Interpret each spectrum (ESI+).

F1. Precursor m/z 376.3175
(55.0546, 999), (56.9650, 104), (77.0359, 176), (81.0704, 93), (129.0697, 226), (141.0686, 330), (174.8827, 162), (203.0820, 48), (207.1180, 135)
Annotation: Small ions: 129.0697 C10H9+, 81.0704 C6H9+, 55.0546 C4H7+. RT 7.9 min.

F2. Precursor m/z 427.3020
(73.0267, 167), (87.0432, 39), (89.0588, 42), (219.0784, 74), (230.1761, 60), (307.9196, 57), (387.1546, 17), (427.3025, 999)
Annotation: Small ions: 89.0588 C4H9O2+, 87.0432 C4H7O2+. Commonly read as 89.0588 (polyethylene glycol unit), though other structures fit. RT 8.1 min.

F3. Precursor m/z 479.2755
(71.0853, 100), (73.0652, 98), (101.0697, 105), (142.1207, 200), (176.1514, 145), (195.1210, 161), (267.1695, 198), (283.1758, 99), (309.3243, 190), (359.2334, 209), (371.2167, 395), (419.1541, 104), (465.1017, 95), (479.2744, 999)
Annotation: Small ions: 73.0652 C4H9O+, 71.0853 C5H11+. RT 7.9 min.

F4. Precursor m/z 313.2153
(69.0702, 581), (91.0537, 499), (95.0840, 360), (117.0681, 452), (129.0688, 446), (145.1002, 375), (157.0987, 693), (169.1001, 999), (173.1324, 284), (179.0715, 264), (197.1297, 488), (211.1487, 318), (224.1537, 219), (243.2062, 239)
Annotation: Ion formula C21H29O2+; adduct and structure open. RT 7.7 min.

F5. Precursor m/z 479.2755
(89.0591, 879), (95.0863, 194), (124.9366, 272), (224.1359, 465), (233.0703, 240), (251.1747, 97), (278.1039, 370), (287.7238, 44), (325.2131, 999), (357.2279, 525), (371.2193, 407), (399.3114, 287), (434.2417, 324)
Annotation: Small ions: 95.0863 C7H11+, 89.0591 C4H9O2+. Commonly read as 89.0591 (polyethylene glycol unit), though other structures fit. RT 7.9 min.

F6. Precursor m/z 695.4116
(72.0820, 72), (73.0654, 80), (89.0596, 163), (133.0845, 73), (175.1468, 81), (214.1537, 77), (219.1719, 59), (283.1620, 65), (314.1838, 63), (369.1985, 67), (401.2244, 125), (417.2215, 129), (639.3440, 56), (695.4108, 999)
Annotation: Small ions: 89.0596 C4H9O2+, 73.0654 C4H9O+. Commonly read as 89.0596 (polyethylene glycol unit), though other structures fit. RT 8.2 min.

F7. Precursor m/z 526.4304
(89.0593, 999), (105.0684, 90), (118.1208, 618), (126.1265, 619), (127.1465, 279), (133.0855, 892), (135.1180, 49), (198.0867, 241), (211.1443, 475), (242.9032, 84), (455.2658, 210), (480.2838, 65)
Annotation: Ion formula C27H60NO8+; adduct and structure open. This scan alone may not settle the call. RT 7.9 min.

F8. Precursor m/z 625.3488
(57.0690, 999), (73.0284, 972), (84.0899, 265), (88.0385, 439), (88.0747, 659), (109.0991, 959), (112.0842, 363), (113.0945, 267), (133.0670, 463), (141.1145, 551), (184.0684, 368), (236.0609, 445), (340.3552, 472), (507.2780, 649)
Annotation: Small ions: 88.0747 C4H10NO+, 88.0385 C3H6NO2+, 73.0284 C3H5O2+, 57.0690 C4H9+. RT 8.2 min.

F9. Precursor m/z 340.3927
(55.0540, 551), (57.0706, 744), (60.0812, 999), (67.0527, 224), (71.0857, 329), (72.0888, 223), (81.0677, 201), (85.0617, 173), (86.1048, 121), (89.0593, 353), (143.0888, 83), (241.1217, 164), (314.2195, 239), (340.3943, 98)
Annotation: Ion formula C23H50N+; adduct and structure open. This scan alone may not settle the call. RT 8.2 min.
Peak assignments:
  340.3943 = C23H50N+ (precursor)
  71.0857 = C5H11+
  60.0812 = C3H10N+
  57.0706 = C4H9+
  55.0540 = C4H7+

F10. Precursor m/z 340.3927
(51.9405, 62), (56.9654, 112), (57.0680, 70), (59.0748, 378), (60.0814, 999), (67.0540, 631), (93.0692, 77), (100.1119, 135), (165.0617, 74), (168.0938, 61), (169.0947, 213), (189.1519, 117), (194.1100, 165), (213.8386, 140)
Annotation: Ion formula C23H50N+; adduct and structure open. This scan alone may not settle the call. RT 8.2 min.

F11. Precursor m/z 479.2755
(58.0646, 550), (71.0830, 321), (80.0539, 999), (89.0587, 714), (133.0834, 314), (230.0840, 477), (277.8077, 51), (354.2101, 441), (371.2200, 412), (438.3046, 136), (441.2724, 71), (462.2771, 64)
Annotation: Small ions: 89.0587 C4H9O2+, 58.0646 C3H8N+. Commonly read as 89.0587 (polyethylene glycol unit), though other structures fit. RT 8.0 min.

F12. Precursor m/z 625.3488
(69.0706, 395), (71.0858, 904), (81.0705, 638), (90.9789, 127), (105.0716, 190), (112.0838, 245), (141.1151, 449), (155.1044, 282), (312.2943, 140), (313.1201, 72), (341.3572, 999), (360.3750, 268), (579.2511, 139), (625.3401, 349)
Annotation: Small ions: 81.0705 C6H9+, 71.0858 C5H11+, 69.0706 C5H9+. RT 8.2 min.

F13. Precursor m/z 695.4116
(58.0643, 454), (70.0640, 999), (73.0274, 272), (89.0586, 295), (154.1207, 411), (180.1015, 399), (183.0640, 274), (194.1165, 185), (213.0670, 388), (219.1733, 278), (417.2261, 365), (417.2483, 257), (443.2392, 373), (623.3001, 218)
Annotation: Small ions: 89.0586 C4H9O2+, 73.0274 C3H5O2+, 70.0640 C4H8N+, 58.0643 C3H8N+. Commonly read as 89.0586 (polyethylene glycol unit), 70.0640 (proline immonium), though other structures fit. RT 8.1 min.

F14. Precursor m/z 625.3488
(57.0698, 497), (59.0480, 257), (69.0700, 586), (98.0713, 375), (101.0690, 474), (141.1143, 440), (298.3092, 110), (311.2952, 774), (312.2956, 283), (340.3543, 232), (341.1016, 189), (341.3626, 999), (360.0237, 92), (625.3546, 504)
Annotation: Small ions: 69.0700 C5H9+, 57.0698 C4H9+. RT 8.2 min.

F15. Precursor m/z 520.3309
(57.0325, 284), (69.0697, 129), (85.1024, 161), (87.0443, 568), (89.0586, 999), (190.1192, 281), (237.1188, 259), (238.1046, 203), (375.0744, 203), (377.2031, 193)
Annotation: [M+NH4]+ of C22H46O12, probably undecaethylene glycol, OCCOCCOCCOCCOCCOCCOCCOCCOCCOCCOCCO. RT 8.1 min.
Candidates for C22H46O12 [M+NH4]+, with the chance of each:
  83% undecaethylene glycol, OCCOCCOCCOCCOCCOCCOCCOCCOCCOCCOCCO
  17% none of these
Peak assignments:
  89.0586 = C4H9O2+
  87.0443 = C4H7O2+
  69.0697 = C5H9+
  57.0325 = C3H5O+

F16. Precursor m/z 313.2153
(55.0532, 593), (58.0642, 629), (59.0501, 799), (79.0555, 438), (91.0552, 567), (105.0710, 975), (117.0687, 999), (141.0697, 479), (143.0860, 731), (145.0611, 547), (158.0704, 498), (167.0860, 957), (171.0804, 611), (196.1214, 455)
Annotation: Ion formula C21H29O2+; adduct and structure open. RT 7.7 min.

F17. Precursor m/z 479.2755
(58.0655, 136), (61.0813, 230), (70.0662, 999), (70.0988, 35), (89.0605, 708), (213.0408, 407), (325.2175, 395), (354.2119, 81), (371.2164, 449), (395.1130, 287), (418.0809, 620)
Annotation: Small ions: 89.0605 C4H9O2+, 58.0655 C3H8N+. Commonly read as 89.0605 (polyethylene glycol unit), though other structures fit. RT 8.0 min.

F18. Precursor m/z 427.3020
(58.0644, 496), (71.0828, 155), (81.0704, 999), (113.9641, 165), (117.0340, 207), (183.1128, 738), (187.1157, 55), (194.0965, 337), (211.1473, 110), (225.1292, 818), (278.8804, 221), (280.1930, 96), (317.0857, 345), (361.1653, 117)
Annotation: Small ions: 81.0704 C6H9+, 58.0644 C3H8N+. RT 8.0 min.

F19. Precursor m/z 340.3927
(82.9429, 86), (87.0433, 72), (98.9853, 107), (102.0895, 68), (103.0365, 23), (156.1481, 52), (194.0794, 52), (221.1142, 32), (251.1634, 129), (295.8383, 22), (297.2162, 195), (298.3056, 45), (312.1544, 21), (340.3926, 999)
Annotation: Tentative composition C23H50N+. This scan alone may not settle the call. RT 8.2 min.

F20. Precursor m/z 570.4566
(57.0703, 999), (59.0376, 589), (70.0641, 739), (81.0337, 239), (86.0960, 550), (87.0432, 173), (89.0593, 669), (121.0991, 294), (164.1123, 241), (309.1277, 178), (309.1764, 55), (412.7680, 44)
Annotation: Tentative composition C29H64NO9+. This scan alone may not settle the call. RT 7.9 min.
Peak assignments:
  89.0593 = C4H9O2+
  87.0432 = C4H7O2+
  81.0337 = C5H5O+
  57.0703 = C4H9+

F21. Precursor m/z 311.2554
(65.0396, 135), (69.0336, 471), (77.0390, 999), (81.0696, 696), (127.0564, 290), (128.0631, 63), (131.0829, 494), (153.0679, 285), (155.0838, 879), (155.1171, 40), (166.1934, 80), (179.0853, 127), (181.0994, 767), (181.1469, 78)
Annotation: Small ions: 81.0696 C6H9+, 77.0390 C6H5+. RT 8.2 min.

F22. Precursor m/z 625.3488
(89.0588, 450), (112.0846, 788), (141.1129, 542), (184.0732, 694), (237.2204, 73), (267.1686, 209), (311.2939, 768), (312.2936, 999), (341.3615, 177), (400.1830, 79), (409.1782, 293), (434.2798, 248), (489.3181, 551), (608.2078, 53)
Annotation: Small ions: 141.1129 C6H13N4+, 89.0588 C4H9O2+. Commonly read as 89.0588 (polyethylene glycol unit), though other structures fit. RT 8.2 min.

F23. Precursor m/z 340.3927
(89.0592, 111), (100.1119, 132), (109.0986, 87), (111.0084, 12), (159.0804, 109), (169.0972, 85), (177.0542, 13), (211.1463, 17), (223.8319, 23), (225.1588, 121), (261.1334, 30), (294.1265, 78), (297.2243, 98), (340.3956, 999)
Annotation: Ion formula C23H50N+; adduct and structure open. This scan alone may not settle the call. RT 8.2 min.

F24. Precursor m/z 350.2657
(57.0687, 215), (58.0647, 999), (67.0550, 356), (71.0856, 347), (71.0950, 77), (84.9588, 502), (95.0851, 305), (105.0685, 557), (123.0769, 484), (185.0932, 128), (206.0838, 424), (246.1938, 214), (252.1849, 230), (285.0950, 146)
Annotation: Small ions: 95.0851 C7H11+, 71.0856 C5H11+, 67.0550 C5H7+, 58.0647 C3H8N+. RT 7.8 min.

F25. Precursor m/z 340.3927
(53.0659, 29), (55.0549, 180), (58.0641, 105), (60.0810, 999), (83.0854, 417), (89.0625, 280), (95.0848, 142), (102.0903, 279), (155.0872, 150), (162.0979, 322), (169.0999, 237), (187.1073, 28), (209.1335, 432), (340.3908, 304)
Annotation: Tentative composition C23H50N+. RT 8.2 min.

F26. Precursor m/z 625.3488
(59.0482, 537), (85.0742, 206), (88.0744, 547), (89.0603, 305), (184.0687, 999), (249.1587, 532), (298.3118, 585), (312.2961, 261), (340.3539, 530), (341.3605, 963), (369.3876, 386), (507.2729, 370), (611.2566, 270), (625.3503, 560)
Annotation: Small ions: 89.0603 C4H9O2+, 59.0482 C3H7O+. Commonly read as 89.0603 (polyethylene glycol unit), though other structures fit. RT 8.1 min.

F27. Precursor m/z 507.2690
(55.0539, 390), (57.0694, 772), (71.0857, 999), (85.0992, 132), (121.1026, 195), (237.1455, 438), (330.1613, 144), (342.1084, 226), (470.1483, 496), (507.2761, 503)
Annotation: Small ions: 71.0857 C5H11+, 57.0694 C4H9+, 55.0539 C4H7+. RT 8.1 min.

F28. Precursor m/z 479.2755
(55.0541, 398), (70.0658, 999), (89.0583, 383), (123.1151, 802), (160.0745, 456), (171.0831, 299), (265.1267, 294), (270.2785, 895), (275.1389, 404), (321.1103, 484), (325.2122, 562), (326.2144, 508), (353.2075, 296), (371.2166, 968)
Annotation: Small ions: 70.0658 C4H8N+, 55.0541 C4H7+. Commonly read as 70.0658 (proline immonium), though other structures fit. RT 8.1 min.

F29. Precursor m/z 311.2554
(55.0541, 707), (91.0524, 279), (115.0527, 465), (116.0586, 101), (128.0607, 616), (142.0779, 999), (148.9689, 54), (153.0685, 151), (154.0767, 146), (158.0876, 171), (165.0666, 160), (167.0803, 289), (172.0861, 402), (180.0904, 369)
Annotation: Small ions: 55.0541 C4H7+. RT 8.1 min.

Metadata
Species: Tolypocladium inflatum
Acquired on: 6545 Q-TOF LC/MS
Preparation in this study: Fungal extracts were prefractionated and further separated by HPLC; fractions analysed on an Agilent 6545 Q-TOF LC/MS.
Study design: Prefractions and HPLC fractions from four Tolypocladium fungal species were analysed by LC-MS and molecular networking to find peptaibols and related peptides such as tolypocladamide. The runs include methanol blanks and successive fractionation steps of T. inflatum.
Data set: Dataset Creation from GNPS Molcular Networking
